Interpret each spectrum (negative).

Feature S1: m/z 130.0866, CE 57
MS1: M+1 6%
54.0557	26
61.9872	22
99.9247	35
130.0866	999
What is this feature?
Tentative composition C6H12NO2-. tR 20 s.

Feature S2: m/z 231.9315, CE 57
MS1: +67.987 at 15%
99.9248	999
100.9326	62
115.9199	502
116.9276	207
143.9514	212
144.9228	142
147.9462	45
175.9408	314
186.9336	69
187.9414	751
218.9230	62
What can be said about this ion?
Likely inorganic or metal-containing ion. (p = 0.80). tR 21 s.

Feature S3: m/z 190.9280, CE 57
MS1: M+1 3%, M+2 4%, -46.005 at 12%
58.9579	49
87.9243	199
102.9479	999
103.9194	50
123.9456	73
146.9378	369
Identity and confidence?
Likely inorganic or metal-containing ion. (p = 0.80). tR 21 s.

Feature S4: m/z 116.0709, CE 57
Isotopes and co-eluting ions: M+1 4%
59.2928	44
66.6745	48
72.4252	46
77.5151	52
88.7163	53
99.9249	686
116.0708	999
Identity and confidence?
Ion formula C5H10NO2-; adduct and structure open. A better scan would help confirm this. tR 21 s.

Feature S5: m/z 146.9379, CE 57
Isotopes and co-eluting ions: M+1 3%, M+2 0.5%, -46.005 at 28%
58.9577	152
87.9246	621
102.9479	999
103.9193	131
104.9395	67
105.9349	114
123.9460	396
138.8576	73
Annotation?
Reads as iron adduct ion (FeC2H3O4-). (p = 0.96). tR 21 s.

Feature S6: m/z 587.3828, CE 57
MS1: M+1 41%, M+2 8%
57.9746	999	CNS-
110.9304	325
201.9513	319
587.3822	980	precursor
Annotation?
[M-H]- of C33H56N4OS2; best candidate, uncertain: CCCCCCCCSc1nc(Nc2cc(C(C)(C)C)c(O)c(C(C)(C)C)c2)nc(SCCCCCCCC)n1. A better scan would help confirm this. (p = 0.64). tR 22 s.
Possible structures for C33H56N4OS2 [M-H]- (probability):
- CCCCCCCCSc1nc(Nc2cc(C(C)(C)C)c(O)c(C(C)(C)C)c2)nc(SCCCCCCCC)n1: 0.64
- something else: 0.36

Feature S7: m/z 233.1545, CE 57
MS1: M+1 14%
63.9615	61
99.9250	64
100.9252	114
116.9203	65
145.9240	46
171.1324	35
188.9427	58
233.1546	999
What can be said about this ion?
Tentative composition C15H21O2-. A better scan would help confirm this. tR 23 s.

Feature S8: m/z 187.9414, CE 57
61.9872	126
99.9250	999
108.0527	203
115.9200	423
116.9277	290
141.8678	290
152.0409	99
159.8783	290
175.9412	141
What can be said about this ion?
Likely inorganic or metal-containing ion. (p = 0.80). tR 23 s.

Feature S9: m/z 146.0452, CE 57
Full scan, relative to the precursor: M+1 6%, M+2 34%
61.6619	220
72.7194	226
79.4865	216
102.0551	999	C4H8NO2- (CO2 lost)
112.6634	250
128.0350	345	C5H6NO3- (H2O lost)
What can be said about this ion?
[M-H]- of C5H9NO4; probably glutamic acid, NC(CCC(=O)O)C(=O)O or a near isomer. (p = 0.85). tR 23 s.
Possible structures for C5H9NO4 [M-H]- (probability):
- glutamic acid, NC(CCC(=O)O)C(=O)O: 0.48
- something else: 0.52

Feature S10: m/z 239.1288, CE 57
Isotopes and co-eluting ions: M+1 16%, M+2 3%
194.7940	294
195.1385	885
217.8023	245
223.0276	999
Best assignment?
Ion formula C13H19O4-; adduct and structure open. A better scan would help confirm this. Much of the strong signal is not assigned to this ion. tR 23 s.

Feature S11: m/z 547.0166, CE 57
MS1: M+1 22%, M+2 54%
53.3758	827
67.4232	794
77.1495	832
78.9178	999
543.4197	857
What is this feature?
Tentative composition C20H19O14S2-. This ion alone may not settle the call. Much of the strong signal is not assigned to this ion. tR 24 s.

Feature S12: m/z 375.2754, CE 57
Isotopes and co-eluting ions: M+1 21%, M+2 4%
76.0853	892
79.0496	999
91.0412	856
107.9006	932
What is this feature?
Tentative composition C20H39O6-. Much of the strong signal is not assigned to this ion. tR 24 s.

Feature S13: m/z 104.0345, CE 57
65.0410	290
72.0080	429	C2H2NO2- (CH4O lost)
74.0239	999	C2H4NO2- (CH2O lost)
104.0343	361	precursor
Best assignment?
[M-H]- of C3H7NO3; best candidate, uncertain: SERINE, NC(CO)C(=O)O. (p = 0.68). tR 24 s.
Possible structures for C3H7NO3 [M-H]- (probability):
- SERINE, NC(CO)C(=O)O: 0.68
- 2,3-dihydroxypropanamide, NC(=O)C(O)CO: 0.07
- 2-amino-2,3-dihydroxypropanal, NC(O)(C=O)CO: 0.04
- something else: 0.21

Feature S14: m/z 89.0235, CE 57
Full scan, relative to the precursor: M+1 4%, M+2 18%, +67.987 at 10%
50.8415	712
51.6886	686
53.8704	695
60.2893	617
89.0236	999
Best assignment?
Ion formula C3H5O3-; adduct and structure open. A better scan would help confirm this. Much of the strong signal is not assigned to this ion. tR 24 s.

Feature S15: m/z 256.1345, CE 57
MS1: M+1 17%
108.0810	168	C7H10N-
142.0656	999	C10H8N-
207.1123	56
256.1342	895	precursor
What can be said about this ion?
Tentative composition C16H18NO2-. (p = 0.75). tR 24 s.

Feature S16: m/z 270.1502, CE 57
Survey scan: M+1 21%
84.0122	158
134.8582	184
156.0816	475	C11H10N-
270.1500	999	precursor
Which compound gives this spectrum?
Tentative composition C17H20NO2-. A better scan would help confirm this. (p = 0.79). tR 25 s.

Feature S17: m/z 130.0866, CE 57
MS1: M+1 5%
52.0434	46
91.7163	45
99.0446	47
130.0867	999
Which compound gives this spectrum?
Tentative composition C6H12NO2-. A better scan would help confirm this. tR 25 s.

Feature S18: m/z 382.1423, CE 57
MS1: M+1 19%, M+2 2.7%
195.0936	412	C10H12FN2O-
212.7962	297
292.1467	999	C15H19FN3O2- (C2H2O4 lost)
317.6689	240
Which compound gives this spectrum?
Likely formula C16H20FN3O4 ([M+HCOO]-, ion C17H21FN3O6-). (p = 0.83). tR 25 s.

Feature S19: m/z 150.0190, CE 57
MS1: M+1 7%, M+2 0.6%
83.9925	40
94.0287	53	C5H4NO- (C2O2 lost)
95.0129	106	C5H3O2- (C2HNO lost)
107.0366	93
108.0446	185
109.0163	100
122.0324	100
123.0080	882
150.0188	999	precursor
What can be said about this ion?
Tentative composition C7H4NO3-. (p = 0.52). tR 25 s.
Possible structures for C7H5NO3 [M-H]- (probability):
- N-(3,6-dioxocyclohexa-1,4-dien-1-yl)formamide, O=CNC1=CC(=O)C=CC1=O: 0.07
- 1,3-benzoxazole-4,7-diol, Oc1ccc(O)c2ocnc12: 0.06
- O=CNC1=CC(=O)C(=O)C=C1 (in silico): 0.05
- 1,3-benzoxazole-6,7-diol, Oc1ccc2ncoc2c1O: 0.03
- something else: 0.79

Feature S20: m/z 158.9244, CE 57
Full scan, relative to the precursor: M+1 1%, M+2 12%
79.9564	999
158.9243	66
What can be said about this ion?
Likely (sulfodisulfanyl)methane, CSSS(=O)(=O)O (CH4O3S3, [M-H]-). (p = 0.74). tR 25 s.
Possible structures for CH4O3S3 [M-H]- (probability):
- (sulfodisulfanyl)methane, CSSS(=O)(=O)O: 0.74
- something else: 0.26

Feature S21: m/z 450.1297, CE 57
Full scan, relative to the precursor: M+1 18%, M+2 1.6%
60.9283	74
68.9949	834	CH2NaO2-
104.9403	107
112.9849	999	C2H2NaO4-
207.9729	75
318.6800	68
399.6978	99
Identity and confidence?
Tentative composition C18H22FN3NaO8-. This ion alone may not settle the call. (p = 0.81). tR 26 s.

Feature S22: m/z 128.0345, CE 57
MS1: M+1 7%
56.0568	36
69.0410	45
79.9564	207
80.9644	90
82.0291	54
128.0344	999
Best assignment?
Tentative composition C5H6NO3-. tR 27 s.

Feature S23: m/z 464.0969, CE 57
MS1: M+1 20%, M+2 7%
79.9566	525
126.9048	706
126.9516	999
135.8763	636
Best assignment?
Likely inorganic or metal-containing ion. (p = 0.65). tR 27 s.

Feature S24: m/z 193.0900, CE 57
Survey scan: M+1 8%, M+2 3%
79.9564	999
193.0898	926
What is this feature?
[M-H]- of C8H18O3S; best candidate, uncertain: octane-1-sulfonic acid, CCCCCCCCS(=O)(=O)O. (p = 0.66). tR 27 s.
Possible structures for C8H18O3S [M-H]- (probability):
- octane-1-sulfonic acid, CCCCCCCCS(=O)(=O)O: 0.66
- something else: 0.34

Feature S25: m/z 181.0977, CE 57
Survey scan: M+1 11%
68.9948	63
92.9191	804
104.1023	56
121.0283	99	C7H5O2- (C2H8N2 lost)
136.9095	371
137.0349	999	C6H5N2O2- (C3H8 lost)
137.0713	380	C7H9N2O- (C2H4O lost)
149.0234	143
181.0979	844	precursor
Identity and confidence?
Likely formula C9H14N2O2 ([M-H]-, ion C9H13N2O2-). (p = 0.75). tR 27 s.
Possible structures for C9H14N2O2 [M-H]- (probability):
- 5-pentan-2-yl-1H-pyrimidine-2,4-dione, CCCC(C)c1c[nH]c(=O)[nH]c1=O: 0.26
- CCC1(CC)C(=O)NC(=O)N=C1C (in silico): 0.07
- 6-methyl-5-(2-methylpropyl)-1H-pyrimidine-2,4-dione, Cc1[nH]c(=O)[nH]c(=O)c1CC(C)C: 0.05
- 5,5-diethyl-2-methyl-1H-pyrimidine-4,6-dione, CCC1(CC)C(=O)N=C(C)NC1=O: 0.03
- something else: 0.59

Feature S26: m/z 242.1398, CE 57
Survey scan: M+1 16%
79.9565	93
147.0322	133
162.0558	290	C9H8NO2- (C3H12O2 lost)
170.1546	80	C10H20NO- (C2O3 lost)
198.0674	44
198.1498	999	C11H20NO2- (CO2 lost)
242.1401	57	precursor
Annotation?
Tentative composition C12H20NO4-. (p = 0.56). tR 28 s.

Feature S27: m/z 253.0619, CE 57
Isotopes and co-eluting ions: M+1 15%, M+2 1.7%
140.0502	51	C10H6N-
167.0609	406	C11H7N2- (C3H2O3 lost)
209.0718	999	C13H9N2O- (CO2 lost)
253.0632	151
Annotation?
[M-H]- of C14H10N2O3; best candidate, uncertain: 9H-Pyrido(3,4-b)indole-3-carboxylic acid, 1-acetyl-, CC(=O)c1nc(C(=O)O)cc2c1[nH]c1ccccc12. Likely class: Harmala alkaloids. (p = 0.65). tR 29 s.
Possible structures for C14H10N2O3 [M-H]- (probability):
- 9H-Pyrido(3,4-b)indole-3-carboxylic acid, 1-acetyl-, CC(=O)c1nc(C(=O)O)cc2c1[nH]c1ccccc12: 0.65
- 1-acetylpyrido[3,4-b]indole-1-carboxylic acid, CC(=O)C1(C(=O)O)N=CC=C2C1=Nc1ccccc12: 0.06
- 6-acetyl-9H-pyrido[3,4-b]indole-3-carboxylic acid, CC(=O)c1ccc2[nH]c3cnc(C(=O)O)cc3c2c1: 0.03
- something else: 0.26

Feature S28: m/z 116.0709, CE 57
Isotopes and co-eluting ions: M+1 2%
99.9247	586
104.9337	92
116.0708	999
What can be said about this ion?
Ion formula C5H10NO2-; adduct and structure open. A better scan would help confirm this. tR 29 s.

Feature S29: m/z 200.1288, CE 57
128.1073	80	C7H14NO- (C3H4O2 lost)
130.0867	85	C6H12NO2- (C4H6O lost)
156.1024	999	C8H14NO2- (C2H4O lost)
200.1285	57	precursor
Identity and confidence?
Likely formula C10H19NO3 ([M-H]-, ion C10H18NO3-). (p = 0.87) The spectrum may be mixed. tR 29 s.

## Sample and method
Acquired on: Thermo Q Exactive HF hybrid Orbitrap
Preparation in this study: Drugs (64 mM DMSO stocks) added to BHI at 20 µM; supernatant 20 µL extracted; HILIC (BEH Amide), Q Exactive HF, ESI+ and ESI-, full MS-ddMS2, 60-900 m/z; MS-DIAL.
Medium: Brain Heart Infusion
Treatment: Linezolid
Material: bacterial growth medium
Run type: medium control
Dose: 20 µM
Data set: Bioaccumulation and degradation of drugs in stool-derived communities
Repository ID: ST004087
